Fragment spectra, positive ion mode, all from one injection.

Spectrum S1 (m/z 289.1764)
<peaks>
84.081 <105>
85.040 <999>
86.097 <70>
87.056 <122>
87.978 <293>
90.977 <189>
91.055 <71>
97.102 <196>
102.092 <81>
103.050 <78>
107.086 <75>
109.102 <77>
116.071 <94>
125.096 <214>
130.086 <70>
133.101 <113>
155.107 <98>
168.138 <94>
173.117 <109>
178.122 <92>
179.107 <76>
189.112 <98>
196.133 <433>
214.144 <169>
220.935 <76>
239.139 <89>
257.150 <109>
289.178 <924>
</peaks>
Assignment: Candidate ion formulas, none certain: C13H25N2O5+ (80% of fragment height). Fragments with one fitting formula: 130.086 C6H12NO2+, 125.096 C8H13O+, 116.071 C5H10NO2+, 109.102 C8H13+, 107.086 C8H11+, 103.050 C3H7N2O2+, 102.092 C5H12NO+, 97.102 C7H13+, 91.055 C7H7+, 87.056 C3H7N2O+, 86.097 C5H12N+, 85.040 C3H5N2O+, 84.081 C5H10N+. RT 0.3 min.

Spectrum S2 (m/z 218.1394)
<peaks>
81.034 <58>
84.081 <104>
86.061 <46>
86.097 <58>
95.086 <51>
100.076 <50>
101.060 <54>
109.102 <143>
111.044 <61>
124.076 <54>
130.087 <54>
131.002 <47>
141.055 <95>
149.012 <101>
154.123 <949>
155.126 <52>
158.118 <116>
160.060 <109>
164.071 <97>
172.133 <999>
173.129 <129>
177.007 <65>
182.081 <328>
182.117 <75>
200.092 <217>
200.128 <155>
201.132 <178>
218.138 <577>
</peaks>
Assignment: Losses from the precursor: CH2O2 + H2O to 154.123. Fragments with one fitting formula: 173.129 C8H17N2O2+, 158.118 C8H16NO2+, 154.123 C9H16NO+, 130.087 C6H12NO2+, 109.102 C8H13+, 101.060 C5H9O2+, 100.076 C5H10NO+, 95.086 C7H11+, 86.097 C5H12N+, 84.081 C5H10N+. RT 0.3 min.

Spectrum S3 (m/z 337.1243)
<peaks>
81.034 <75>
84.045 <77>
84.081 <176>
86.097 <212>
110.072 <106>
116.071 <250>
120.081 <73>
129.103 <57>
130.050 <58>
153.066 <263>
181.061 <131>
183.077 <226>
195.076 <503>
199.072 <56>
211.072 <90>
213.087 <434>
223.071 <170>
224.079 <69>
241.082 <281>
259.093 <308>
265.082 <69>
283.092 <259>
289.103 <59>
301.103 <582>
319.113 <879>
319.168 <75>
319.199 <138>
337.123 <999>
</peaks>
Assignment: C12H21N2O9+; most likely C12H20N2O9 as [M+H]+. No structure assigned. RT 0.4 min.
Annotated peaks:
- 337.123 C12H21N2O9+ (precursor)
- 289.103 C11H17N2O7+ (loss of CH4O2)
- 265.082 C12H13N2O5+ (loss of H8O4)
- 259.093 C10H15N2O6+ (loss of C2H6O3)
- 241.082 C10H13N2O5+ (loss of C2H8O4)
- 213.087 C9H13N2O4+
- 211.072 C9H11N2O4+
- 199.072 C8H11N2O4+
- 195.076 C9H11N2O3+
- 183.077 C8H11N2O3+
- 181.061 C8H9N2O3+
- 153.066 C7H9N2O2+
- 130.050 C5H8NO3+
- 129.103 C6H13N2O+
- 120.081 C8H10N+
- 116.071 C5H10NO2+
- 86.097 C5H12N+
- 84.081 C5H10N+
- 84.045 C4H6NO+
- 81.034 C5H5O+
Structure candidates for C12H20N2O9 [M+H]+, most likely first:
- OCC(O)C(O)C(O)c1cnc(C(O)C(O)C(O)C(O)O)cn1 (in silico): 0.14
- not listed: 0.86

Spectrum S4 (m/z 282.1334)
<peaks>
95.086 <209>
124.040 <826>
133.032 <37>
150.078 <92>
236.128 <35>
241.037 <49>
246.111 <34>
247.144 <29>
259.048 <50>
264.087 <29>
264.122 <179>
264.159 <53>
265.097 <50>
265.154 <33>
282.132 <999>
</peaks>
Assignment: Candidate ion formulas, none certain: C14H20NO5+ (43% of fragment height). The first would be C14H19NO5 as [M+H]+. Assuming C14H20NO5+: main product ions: 236.128 C13H18NO3+, 150.078 C5H12NO4+, 124.040 C6H6NO2+, 95.086 C7H11+. RT 0.4 min.

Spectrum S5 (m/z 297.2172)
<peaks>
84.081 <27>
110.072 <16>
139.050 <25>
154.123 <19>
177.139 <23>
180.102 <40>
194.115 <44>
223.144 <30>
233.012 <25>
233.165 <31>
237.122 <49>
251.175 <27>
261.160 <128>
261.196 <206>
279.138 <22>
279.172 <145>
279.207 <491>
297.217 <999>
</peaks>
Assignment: Candidate ion formulas, none certain: C16H29N2O3+ (57% of fragment height). The first would be C16H28N2O3 as [M+H]+. Assuming C16H29N2O3+: main product ions: 279.207 C16H27N2O2+, 261.196 C16H25N2O+, 233.165 C14H21N2O+, 223.144 C12H19N2O2+, 180.102 C10H14NO2+, 177.139 C11H17N2+, 139.050 C6H7N2O2+, 84.081 C5H10N+. Losses from the precursor: H2O to 279.207, 2 H2O to 261.196. RT 0.4 min.

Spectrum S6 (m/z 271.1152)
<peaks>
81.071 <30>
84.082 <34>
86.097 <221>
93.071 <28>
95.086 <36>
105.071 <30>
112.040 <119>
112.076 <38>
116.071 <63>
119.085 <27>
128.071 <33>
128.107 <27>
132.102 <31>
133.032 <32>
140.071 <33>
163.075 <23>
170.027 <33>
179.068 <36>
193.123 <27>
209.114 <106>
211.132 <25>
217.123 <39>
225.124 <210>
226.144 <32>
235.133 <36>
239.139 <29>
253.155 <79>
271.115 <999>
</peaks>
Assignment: Fragments with one fitting formula: 140.071 C7H10NO2+, 132.102 C6H14NO2+, 128.107 C7H14NO+, 128.071 C6H10NO2+, 119.085 C9H11+, 116.071 C5H10NO2+, 112.076 C6H10NO+, 112.040 C5H6NO2+, 105.071 C8H9+, 95.086 C7H11+, 86.097 C5H12N+, 81.071 C6H9+. Possible markers: 86.097 (leucine or isoleucine immonium). RT 0.4 min.

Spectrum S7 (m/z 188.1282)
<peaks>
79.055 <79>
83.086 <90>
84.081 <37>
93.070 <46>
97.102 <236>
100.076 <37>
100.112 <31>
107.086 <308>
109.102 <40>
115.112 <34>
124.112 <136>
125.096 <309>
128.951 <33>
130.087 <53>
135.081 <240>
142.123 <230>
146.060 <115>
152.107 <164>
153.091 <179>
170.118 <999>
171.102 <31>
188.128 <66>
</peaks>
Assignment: [M+H]+ of C9H17NO3; best candidate, uncertain: 9-amino-9-oxononanoic acid, NC(=O)CCCCCCCC(=O)O. Class: Fatty Acyls. RT 0.5 min.
Annotated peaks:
- 188.128 C9H18NO3+ (precursor)
- 170.118 C9H16NO2+ (loss of H2O)
- 153.091 C9H13O2+ (loss of H2O + NH3)
- 152.107 C9H14NO+ (loss of 2 H2O)
- 142.123 C8H16NO+ (loss of CH2O2)
- 135.081 C9H11O+ (loss of 2 H2O + NH3)
- 130.087 C6H12NO2+ (loss of C3H6O)
- 125.096 C8H13O+ (loss of CH5NO2)
- 124.112 C8H14N+ (loss of CH2O2 + H2O)
- 107.086 C8H11+ (loss of CH7NO3)
- 97.102 C7H13+ (loss of C2H5NO3)
- 93.070 C7H9+ (loss of C2H9NO3)
- 83.086 C6H11+
- 79.055 C6H7+
Structure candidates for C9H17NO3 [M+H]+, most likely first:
- 9-amino-9-oxononanoic acid, NC(=O)CCCCCCCC(=O)O: 0.52
- 8-amino-7-oxononanoic acid, CC(N)C(=O)CCCCCC(=O)O: 0.07
- 8-amino-2-methyl-8-oxooctanoic acid, CC(CCCCCC(N)=O)C(=O)O: 0.05
- not listed: 0.36

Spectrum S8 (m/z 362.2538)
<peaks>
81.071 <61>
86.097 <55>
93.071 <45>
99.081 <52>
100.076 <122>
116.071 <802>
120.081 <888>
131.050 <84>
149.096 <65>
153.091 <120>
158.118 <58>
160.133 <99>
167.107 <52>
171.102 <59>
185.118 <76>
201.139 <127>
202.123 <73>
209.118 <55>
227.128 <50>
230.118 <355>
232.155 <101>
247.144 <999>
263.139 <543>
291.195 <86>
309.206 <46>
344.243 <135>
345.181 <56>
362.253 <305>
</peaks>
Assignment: Tentative composition C18H36NO6+. Another ion of the same compound would help confirm this. RT 0.5 min.

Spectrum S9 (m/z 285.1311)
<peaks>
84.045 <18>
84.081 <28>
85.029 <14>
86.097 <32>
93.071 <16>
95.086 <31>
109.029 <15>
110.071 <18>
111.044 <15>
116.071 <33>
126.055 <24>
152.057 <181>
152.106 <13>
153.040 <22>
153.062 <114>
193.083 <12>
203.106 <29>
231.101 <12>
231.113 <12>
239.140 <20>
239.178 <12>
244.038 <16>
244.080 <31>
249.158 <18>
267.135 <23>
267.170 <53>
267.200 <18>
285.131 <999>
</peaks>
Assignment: Fragments with one fitting formula: 116.071 C5H10NO2+, 110.071 C5H8N3+, 95.086 C7H11+, 93.071 C7H9+, 86.097 C5H12N+, 84.081 C5H10N+, 84.045 C4H6NO+. Possible markers: 86.097 (leucine or isoleucine immonium), 84.081 (lysine or pipecolate immonium). RT 0.5 min.

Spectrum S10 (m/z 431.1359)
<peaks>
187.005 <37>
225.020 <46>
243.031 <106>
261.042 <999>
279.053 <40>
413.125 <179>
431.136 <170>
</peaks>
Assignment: Candidate ion formulas, none certain: C18H24N4NaO5S+ (100% of fragment height). RT 3.4 min.

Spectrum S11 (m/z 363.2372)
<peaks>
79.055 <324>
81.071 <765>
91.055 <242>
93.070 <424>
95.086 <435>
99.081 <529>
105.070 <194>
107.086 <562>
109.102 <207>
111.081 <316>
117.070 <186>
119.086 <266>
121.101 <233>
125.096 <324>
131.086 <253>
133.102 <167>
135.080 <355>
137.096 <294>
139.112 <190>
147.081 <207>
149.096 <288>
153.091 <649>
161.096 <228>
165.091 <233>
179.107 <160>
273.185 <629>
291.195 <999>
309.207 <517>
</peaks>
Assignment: C18H35O7+; most likely C18H34O7 as [M+H]+. No structure assigned. RT 3.9 min.
Annotated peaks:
- 309.207 C18H29O4+ (loss of 3 H2O)
- 273.185 C18H25O2+ (loss of H10O5)
- 179.107 C11H15O2+
- 165.091 C10H13O2+
- 161.096 C11H13O+
- 153.091 C9H13O2+
- 149.096 C10H13O+
- 147.081 C10H11O+
- 139.112 C9H15O+
- 137.096 C9H13O+
- 135.080 C9H11O+
- 131.086 C10H11+
- 125.096 C8H13O+
- 119.086 C9H11+
- 117.070 C9H9+
- 111.081 C7H11O+
- 109.102 C8H13+
- 107.086 C8H11+
- 105.070 C8H9+
- 99.081 C6H11O+
- 95.086 C7H11+
- 93.070 C7H9+
- 91.055 C7H7+
- 81.071 C6H9+
- 79.055 C6H7+

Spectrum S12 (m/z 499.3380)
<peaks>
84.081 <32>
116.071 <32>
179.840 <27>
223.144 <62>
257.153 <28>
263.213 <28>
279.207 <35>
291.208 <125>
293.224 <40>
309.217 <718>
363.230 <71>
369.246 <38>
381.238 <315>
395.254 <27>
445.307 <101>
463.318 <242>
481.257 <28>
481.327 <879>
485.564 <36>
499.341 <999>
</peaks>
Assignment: Candidate ion formulas, none certain: C26H47N2O7+ (81% of fragment height). The first would be C26H46N2O7 as [M+H]+. Assuming C26H47N2O7+: main product ions: 481.327 C26H45N2O6+, 463.318 C26H43N2O5+, 445.307 C26H41N2O4+, 381.238 C20H33N2O5+, 309.217 C17H29N2O3+, 293.224 C17H29N2O2+, 291.208 C17H27N2O2+, 279.207 C16H27N2O2+, 223.144 C12H19N2O2+. Losses from the precursor: 2 H2O to 463.318, 3 H2O to 445.307. RT 4.0 min.

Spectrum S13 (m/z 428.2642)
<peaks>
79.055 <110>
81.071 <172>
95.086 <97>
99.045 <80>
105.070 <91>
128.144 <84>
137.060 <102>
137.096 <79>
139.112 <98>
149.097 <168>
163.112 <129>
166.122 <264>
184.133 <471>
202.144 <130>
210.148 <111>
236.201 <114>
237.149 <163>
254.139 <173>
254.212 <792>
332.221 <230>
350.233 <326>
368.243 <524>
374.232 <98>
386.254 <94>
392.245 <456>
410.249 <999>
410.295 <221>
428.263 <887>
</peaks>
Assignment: Tentative composition C22H38NO7+. RT 4.0 min.
Annotated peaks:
- 428.263 C22H38NO7+ (precursor)
- 392.245 C22H34NO5+ (loss of 2 H2O)
- 386.254 C20H36NO6+ (loss of C2H2O)
- 368.243 C20H34NO5+ (loss of C2H4O2)
- 350.233 C20H32NO4+ (loss of C2H6O3)
- 254.212 C15H28NO2+
- 254.139 C13H20NO4+
- 237.149 C14H21O3+
- 236.201 C15H26NO+
- 202.144 C10H20NO3+
- 184.133 C10H18NO2+
- 166.122 C10H16NO+
- 163.112 C11H15O+
- 149.097 C10H13O+
- 139.112 C9H15O+
- 137.096 C9H13O+
- 137.060 C8H9O2+
- 128.144 C8H18N+
- 105.070 C8H9+
- 99.045 C5H7O2+
- 95.086 C7H11+
- 81.071 C6H9+
- 79.055 C6H7+

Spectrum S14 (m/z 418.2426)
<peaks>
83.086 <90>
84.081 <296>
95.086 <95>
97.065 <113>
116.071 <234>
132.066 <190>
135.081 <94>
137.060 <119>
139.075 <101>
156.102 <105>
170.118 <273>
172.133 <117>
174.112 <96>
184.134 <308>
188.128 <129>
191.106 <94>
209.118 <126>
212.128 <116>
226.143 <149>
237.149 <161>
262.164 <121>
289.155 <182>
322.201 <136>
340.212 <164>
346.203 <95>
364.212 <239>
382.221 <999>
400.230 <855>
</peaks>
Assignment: C20H36NO8+; most likely C20H35NO8 as [M+H]+. No structure assigned. RT 4.0 min.
Annotated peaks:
- 346.203 C20H28NO4+ (loss of H8O4)
- 340.212 C18H30NO5+ (loss of C2H6O3)
- 322.201 C18H28NO4+ (loss of C2H8O4)
- 237.149 C14H21O3+
- 212.128 C11H18NO3+
- 209.118 C12H17O3+
- 191.106 C12H15O2+
- 188.128 C9H18NO3+
- 184.134 C10H18NO2+
- 174.112 C8H16NO3+
- 172.133 C9H18NO2+
- 170.118 C9H16NO2+
- 156.102 C8H14NO2+
- 139.075 C8H11O2+
- 137.060 C8H9O2+
- 135.081 C9H11O+
- 132.066 C5H10NO3+
- 116.071 C5H10NO2+
- 97.065 C6H9O+
- 95.086 C7H11+
- 84.081 C5H10N+
- 83.086 C6H11+

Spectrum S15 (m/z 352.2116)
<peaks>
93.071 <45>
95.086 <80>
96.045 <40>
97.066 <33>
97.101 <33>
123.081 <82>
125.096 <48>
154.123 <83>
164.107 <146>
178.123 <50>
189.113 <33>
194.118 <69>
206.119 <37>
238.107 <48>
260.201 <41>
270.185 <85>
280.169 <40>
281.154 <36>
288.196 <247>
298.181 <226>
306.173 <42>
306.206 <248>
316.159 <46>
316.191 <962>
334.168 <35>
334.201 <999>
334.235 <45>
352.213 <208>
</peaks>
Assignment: Composition C19H30NO5+; not identified further. RT 4.1 min.
Annotated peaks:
- 352.213 C19H30NO5+ (precursor)
- 316.191 C19H26NO3+ (loss of 2 H2O)
- 298.181 C19H24NO2+ (loss of 3 H2O)
- 288.196 C18H26NO2+ (loss of CH2O2 + H2O)
- 260.201 C17H26NO+ (loss of C2H4O4)
- 238.107 C12H16NO4+
- 194.118 C11H16NO2+
- 178.123 C11H16NO+
- 164.107 C10H14NO+
- 154.123 C9H16NO+
- 125.096 C8H13O+
- 123.081 C8H11O+
- 96.045 C5H6NO+
- 95.086 C7H11+
- 93.071 C7H9+

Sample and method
Organism or sample type: Mus musculus
Instrument: Q Exactive
Study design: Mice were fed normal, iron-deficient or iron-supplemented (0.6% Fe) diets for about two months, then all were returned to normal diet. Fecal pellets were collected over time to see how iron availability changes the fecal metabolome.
Extract: methanol-water (4:1)
Health: healthy
Method: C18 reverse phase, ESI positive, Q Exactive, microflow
Treatment: iron-supplemented diet (0.6% Fe)
Time: day 75
Material: feces
Diet phase: returned to normal diet
Data set: 09182020 Mouse diet study microflow
Keywords: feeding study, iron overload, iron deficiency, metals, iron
